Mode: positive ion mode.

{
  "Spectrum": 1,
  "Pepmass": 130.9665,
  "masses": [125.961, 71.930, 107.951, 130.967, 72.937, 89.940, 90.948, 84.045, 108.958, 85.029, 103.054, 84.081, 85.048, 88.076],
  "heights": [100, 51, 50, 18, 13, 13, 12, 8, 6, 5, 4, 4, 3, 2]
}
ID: Likely inorganic or metal-containing ion. RT = 7.1 min

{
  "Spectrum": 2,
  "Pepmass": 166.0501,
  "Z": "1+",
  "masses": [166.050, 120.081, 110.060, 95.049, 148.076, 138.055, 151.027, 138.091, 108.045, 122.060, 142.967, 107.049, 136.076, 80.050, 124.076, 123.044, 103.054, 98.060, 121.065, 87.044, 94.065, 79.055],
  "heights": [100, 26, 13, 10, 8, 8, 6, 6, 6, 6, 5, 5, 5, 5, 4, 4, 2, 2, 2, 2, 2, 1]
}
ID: Ion C8H8NO3+, likely [M+H]+ of C8H7NO3; structure open. RT = 7.1 min.
Structure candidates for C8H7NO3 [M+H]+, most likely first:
  Coixol, COc1ccc2nc(O)oc2c1 0.44
  5-methoxy-3H-1,3-benzoxazol-2-one, COc1ccc2oc(=O)[nH]c2c1 0.11
  none of these 0.45
Peak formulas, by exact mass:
  m/z 79.055 C6H7+
  m/z 80.050 C5H6N+
  m/z 94.065 C6H8N+
  m/z 95.049 C6H7O+
  m/z 107.049 C7H7O+
  m/z 108.045 C6H6NO+
  m/z 110.060 C6H8NO+
  m/z 122.060 C7H8NO+
  m/z 123.044 C7H7O2+
  m/z 138.055 C7H8NO2+
  m/z 151.027 C7H5NO3+•
  m/z 166.050 C8H8NO3+ precursor

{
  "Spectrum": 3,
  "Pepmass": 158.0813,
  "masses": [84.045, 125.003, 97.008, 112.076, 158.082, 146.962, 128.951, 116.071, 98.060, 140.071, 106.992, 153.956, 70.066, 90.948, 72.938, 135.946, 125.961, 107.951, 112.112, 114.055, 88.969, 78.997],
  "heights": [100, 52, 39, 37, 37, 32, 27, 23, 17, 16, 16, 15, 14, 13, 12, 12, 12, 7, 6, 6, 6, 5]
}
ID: Ion formula C7H12NO3+; adduct and structure open. RT = 7.1 min

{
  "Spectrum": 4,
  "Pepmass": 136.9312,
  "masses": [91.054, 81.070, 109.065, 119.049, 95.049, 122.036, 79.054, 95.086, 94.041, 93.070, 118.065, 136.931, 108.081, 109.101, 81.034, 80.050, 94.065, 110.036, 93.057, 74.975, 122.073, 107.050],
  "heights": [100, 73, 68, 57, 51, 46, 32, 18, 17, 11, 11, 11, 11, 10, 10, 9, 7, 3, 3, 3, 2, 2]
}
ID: Not annotated. RT = 7.2 min

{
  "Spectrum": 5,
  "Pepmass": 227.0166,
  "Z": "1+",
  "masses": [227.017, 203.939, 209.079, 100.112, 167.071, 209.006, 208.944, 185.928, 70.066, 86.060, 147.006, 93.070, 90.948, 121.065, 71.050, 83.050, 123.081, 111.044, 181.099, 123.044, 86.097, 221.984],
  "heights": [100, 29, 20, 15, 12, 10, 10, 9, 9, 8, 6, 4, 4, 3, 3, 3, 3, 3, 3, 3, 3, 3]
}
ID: Mass differences fit H2O to 209.006. Fragments with one fitting formula: 71.050 C4H7O+. RT = 7.2 min

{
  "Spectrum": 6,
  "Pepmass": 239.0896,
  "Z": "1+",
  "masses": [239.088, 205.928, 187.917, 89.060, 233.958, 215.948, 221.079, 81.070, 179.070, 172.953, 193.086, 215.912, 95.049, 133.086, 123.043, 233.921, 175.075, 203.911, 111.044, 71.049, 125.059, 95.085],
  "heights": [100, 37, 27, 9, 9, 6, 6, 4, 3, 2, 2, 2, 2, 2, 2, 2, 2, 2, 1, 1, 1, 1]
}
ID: Mass differences fit H2O to 221.079. Fragments with one fitting formula: 89.060 C4H9O2+, 81.070 C6H9+. RT = 7.2 min

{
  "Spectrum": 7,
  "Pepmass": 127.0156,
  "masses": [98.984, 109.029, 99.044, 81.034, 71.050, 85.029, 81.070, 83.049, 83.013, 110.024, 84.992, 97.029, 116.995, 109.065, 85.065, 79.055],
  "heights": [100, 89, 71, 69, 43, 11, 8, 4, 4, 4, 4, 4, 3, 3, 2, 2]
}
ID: [M+H]+ of C2H7O4P, probably Ethyl dihydrogen phosphate, CCOP(=O)(O)O. RT = 7.2 min

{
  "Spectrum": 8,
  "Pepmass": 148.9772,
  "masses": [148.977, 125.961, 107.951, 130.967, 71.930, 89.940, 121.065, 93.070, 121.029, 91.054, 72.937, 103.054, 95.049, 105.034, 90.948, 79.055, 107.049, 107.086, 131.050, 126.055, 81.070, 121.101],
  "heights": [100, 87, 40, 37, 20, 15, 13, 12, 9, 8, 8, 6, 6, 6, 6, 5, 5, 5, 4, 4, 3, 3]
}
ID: Reads as iron adduct ion (FeC2H7NO3+). RT = 7.3 min

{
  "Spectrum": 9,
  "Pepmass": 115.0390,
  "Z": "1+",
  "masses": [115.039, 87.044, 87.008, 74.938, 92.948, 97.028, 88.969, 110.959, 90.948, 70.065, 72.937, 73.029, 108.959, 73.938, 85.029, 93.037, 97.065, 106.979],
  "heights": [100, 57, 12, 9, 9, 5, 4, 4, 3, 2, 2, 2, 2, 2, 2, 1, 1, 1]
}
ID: Ion C5H7O3+, likely [M+H]+ of C5H6O3; structure open. This scan alone may not settle the call. RT = 7.3 min.
Structure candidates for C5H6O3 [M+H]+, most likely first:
  4-hydroxy-2,3-dihydropyran-6-one, O=C1C=C(O)CCO1 0.08
  2,3-dihydro-1,4-dioxepin-5-one, O=C1C=COCCO1 0.04
  CC1=C(O)C(=O)CO1 0.04
  none of these 0.84
Peak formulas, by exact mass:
  m/z 87.008 C3H3O3+
  m/z 87.044 C4H7O2+
  m/z 97.028 C5H5O2+
  m/z 115.039 C5H7O3+ precursor

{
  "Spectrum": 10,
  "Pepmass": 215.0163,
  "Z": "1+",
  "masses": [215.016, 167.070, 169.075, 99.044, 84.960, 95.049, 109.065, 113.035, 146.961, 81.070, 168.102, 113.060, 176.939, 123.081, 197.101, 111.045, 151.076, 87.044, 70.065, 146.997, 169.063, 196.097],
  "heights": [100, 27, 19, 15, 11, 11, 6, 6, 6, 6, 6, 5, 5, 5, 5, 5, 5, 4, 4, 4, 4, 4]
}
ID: Fragments with one fitting formula: 87.044 C4H7O2+. RT = 7.3 min

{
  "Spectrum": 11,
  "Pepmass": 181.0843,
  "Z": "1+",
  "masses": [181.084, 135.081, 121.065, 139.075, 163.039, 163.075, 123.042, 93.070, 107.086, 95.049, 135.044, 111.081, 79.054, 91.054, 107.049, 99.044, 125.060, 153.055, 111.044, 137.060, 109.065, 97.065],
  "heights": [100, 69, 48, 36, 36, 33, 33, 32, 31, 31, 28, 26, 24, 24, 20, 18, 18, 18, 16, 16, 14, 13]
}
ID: Best ion formula, uncertain: C8H14NaO3+. This spectrum alone may not be enough to confirm it. RT = 7.4 min.
Peak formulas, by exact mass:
  m/z 79.054 C6H7+
  m/z 91.054 C7H7+
  m/z 93.070 C7H9+
  m/z 95.049 C6H7O+
  m/z 97.065 C6H9O+
  m/z 99.044 C5H7O2+
  m/z 107.049 C7H7O+
  m/z 107.086 C8H11+
  m/z 109.065 C7H9O+
  m/z 111.044 C6H7O2+
  m/z 111.081 C7H11O+
  m/z 121.065 C8H9O+
  m/z 123.042 C5H8NaO2+
  m/z 125.060 C7H9O2+
  m/z 139.075 C8H11O2+
  m/z 181.084 C8H14NaO3+ precursor

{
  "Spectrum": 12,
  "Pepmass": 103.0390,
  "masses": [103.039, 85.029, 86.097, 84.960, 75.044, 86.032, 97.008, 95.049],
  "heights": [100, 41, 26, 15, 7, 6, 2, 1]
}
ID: Mass differences fit H2O to 85.029, CO to 75.044. Fragments with one fitting formula: 85.029 C4H5O2+, 75.044 C3H7O2+. RT = 7.4 min

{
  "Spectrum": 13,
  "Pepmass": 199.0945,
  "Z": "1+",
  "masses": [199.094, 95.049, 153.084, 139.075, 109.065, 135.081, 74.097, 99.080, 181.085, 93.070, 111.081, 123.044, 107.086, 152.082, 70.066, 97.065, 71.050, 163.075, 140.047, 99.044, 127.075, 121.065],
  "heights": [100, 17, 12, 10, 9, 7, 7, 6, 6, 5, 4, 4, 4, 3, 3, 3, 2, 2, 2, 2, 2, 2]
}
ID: Mass differences fit H2O to 181.085. Fragments with one fitting formula: 152.082 C7H10N3O+, 127.075 C7H11O2+, 123.044 C7H7O2+, 71.050 C4H7O+, 70.066 C4H8N+. RT = 7.4 min

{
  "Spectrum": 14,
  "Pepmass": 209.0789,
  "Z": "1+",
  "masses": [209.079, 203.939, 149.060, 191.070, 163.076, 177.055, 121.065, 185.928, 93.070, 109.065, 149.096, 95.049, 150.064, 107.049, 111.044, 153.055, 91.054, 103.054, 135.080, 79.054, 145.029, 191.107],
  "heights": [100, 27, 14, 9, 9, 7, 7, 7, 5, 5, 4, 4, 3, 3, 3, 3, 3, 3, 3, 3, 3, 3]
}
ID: Ion formula C9H14NaO4+; adduct and structure open. This ion alone may not settle the call. RT = 7.4 min

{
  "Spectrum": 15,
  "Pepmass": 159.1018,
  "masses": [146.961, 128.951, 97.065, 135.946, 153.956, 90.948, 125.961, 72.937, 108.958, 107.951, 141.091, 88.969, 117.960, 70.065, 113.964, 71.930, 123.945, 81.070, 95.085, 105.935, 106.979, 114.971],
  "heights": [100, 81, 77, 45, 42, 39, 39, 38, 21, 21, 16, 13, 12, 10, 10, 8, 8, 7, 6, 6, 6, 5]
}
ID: Ion C8H15O3+, likely [M+H]+ of C8H14O3; structure open. Much of the strong signal is not assigned to this ion. RT = 7.5 min

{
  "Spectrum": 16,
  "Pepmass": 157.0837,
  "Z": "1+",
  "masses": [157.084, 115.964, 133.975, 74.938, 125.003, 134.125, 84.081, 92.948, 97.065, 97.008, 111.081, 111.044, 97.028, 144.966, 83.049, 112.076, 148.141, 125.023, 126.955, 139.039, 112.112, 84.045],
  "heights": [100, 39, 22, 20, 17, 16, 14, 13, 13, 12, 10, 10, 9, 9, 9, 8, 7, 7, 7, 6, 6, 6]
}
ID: Fragments with one fitting formula: 112.076 C6H10NO+, 111.044 C6H7O2+, 84.081 C5H10N+, 84.045 C4H6NO+, 83.049 C5H7O+. RT = 7.5 min

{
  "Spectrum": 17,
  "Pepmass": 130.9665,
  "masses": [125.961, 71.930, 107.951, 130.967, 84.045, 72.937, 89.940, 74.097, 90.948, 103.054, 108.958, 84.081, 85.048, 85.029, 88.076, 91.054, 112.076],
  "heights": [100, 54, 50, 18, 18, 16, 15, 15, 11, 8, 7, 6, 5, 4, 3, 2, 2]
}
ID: Likely inorganic or metal-containing ion. RT = 7.5 min

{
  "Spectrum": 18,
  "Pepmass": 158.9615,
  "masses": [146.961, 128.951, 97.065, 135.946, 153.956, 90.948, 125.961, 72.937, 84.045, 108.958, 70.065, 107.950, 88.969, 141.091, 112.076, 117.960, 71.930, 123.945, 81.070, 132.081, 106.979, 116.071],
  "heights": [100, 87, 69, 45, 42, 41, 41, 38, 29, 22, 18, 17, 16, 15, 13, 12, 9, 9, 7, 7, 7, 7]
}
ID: Likely inorganic or metal-containing ion. RT = 7.5 min

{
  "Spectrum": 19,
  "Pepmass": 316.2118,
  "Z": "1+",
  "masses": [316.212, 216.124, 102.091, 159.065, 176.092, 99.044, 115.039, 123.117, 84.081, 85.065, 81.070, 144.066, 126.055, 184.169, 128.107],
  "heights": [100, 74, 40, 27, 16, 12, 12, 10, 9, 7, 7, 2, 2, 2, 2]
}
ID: [M+H]+ of C16H29NO5; best candidate, uncertain: COC(=O)CCC(=O)OCCN1C(C)(C)CC(O)CC1(C)C. RT = 7.5 min.
Structure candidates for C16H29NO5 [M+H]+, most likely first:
  COC(=O)CCC(=O)OCCN1C(C)(C)CC(O)CC1(C)C 0.65
  C=C(CC(=O)OC)OOCCN1C(C)(C)CC(O)CC1(C)C 0.06
  COC(=O)CCC(=O)OCCN1C(C)(C)CCC(O)C1(C)C 0.03
  none of these 0.26
Peak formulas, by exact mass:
  m/z 81.070 C6H9+
  m/z 84.081 C5H10N+
  m/z 85.065 C5H9O+
  m/z 99.044 C5H7O2+
  m/z 102.091 C5H12NO+
  m/z 115.039 C5H7O3+
  m/z 123.117 C9H15+
  m/z 159.065 C7H11O4+
  m/z 176.092 C7H14NO4+
  m/z 216.124 C10H18NO4+
  m/z 316.212 C16H30NO5+ precursor

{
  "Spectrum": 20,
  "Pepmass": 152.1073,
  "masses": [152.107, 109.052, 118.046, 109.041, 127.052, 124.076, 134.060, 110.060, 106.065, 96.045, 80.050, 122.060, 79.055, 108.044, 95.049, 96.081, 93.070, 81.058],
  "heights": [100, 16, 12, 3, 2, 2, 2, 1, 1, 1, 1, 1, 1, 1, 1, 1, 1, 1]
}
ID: Ion C9H14NO+, likely [M+H]+ of C9H13NO; structure open. RT = 7.6 min.
Peak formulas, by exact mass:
  m/z 79.055 C6H7+
  m/z 80.050 C5H6N+
  m/z 95.049 C6H7O+
  m/z 96.045 C5H6NO+
  m/z 106.065 C7H8N+
  m/z 108.044 C6H6NO+
  m/z 109.052 C6H7NO+•
  m/z 110.060 C6H8NO+
  m/z 122.060 C7H8NO+
  m/z 124.076 C7H10NO+
  m/z 152.107 C9H14NO+ precursor

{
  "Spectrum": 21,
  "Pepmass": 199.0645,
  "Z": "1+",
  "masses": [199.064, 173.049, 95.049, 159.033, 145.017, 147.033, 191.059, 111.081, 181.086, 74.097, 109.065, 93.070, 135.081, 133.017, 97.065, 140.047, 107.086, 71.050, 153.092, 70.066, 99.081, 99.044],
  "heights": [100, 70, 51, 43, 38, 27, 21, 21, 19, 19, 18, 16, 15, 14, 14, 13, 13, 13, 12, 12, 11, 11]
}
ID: Reads as calcium adduct ion (CaC8H15O3+). RT = 7.6 min

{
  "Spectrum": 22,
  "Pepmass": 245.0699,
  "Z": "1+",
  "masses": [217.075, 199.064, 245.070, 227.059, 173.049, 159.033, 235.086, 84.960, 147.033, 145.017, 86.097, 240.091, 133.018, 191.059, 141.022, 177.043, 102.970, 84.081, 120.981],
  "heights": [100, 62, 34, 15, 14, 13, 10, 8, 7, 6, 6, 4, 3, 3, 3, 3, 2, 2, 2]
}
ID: Likely metal adduct ion. RT = 7.7 min

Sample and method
Species: Solanum lycopersicum
Mass spectrometer: Q Exactive
Method: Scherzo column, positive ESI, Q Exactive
Material: Endocarp
Extract: methanol-water (1:1)
Dataset: Tomato Endophyte Positive Mode
Keywords: Tomato, Endophyte
Accession: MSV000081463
